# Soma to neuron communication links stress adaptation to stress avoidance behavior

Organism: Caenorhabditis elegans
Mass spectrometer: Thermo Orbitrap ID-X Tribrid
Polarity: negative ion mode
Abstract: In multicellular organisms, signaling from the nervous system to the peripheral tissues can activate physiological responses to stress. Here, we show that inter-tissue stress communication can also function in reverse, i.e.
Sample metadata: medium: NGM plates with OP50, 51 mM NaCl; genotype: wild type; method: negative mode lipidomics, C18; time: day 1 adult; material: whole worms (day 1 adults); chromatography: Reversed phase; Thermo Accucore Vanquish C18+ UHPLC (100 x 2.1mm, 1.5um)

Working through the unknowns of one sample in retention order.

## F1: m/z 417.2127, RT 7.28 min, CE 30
strong (>30%): 59.0138 [C2H3O2-]
medium (5-30%): 87.0086 [C3H3O3-] 353.9934 58.0073 247.8108 52.0336
Call: Ion formula probably C20H33O9-. Confidence 0.59. The spectrum may be mixed.

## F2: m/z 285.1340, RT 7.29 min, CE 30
strong (>30%): 59.0139 [C2H3O2-] 87.0091 [C3H3O3-]
medium (5-30%): 82.9511 61.0077 85.9124 101.8661
Call: Ion formula probably C14H21O6-. This scan alone may not settle the call. Confidence 0.87. The spectrum may be mixed.

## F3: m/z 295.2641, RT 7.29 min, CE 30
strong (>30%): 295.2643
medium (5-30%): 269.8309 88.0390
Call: Ion formula probably C19H35O2-. This scan alone may not settle the call.
